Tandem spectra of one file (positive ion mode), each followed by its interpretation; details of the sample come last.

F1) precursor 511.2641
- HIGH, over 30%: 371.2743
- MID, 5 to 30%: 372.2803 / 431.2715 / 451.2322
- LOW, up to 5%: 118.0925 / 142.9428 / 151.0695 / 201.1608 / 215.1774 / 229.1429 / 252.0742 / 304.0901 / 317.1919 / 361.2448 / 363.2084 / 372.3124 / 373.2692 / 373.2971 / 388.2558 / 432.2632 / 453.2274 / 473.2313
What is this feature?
Formula candidates: C26H43N2O4S2+ 0.11. RT = 5.7 min

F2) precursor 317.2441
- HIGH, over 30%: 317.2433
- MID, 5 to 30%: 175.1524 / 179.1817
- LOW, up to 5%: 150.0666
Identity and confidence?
Best ion formula, uncertain: C19H34NaO2+. Another ion of the same compound would help confirm this. RT = 8.3 min

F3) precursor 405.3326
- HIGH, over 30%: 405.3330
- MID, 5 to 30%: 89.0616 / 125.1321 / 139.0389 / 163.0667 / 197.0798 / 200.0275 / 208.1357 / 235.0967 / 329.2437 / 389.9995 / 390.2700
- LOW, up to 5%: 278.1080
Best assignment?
Best ion formula, uncertain: C24H46NaO3+. Another ion of the same compound would help confirm this. RT = 9.0 min

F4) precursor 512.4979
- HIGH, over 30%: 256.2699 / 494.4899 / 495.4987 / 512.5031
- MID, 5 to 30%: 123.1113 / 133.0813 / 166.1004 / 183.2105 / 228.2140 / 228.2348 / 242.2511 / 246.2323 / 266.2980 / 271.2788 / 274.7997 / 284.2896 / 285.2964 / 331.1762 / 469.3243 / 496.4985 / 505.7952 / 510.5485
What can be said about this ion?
The ion is C32H66NO3+. This scan alone may not settle the call. RT = 9.6 min

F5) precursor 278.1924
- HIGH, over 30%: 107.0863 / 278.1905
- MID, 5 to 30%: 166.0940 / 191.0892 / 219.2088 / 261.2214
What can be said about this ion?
Best ion formula, uncertain: C20H24N+. This scan alone may not settle the call. RT = 9.6 min

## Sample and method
Source: Homo sapiens
Acquired on: maXis
Study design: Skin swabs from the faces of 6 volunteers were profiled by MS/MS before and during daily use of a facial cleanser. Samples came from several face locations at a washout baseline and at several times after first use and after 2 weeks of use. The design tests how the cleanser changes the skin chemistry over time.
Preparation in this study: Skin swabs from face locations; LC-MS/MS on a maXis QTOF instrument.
Sample metadata: time: day 1, 24 hours after first use; treatment: Colgate facial cleanser; material: facial skin swab
Study: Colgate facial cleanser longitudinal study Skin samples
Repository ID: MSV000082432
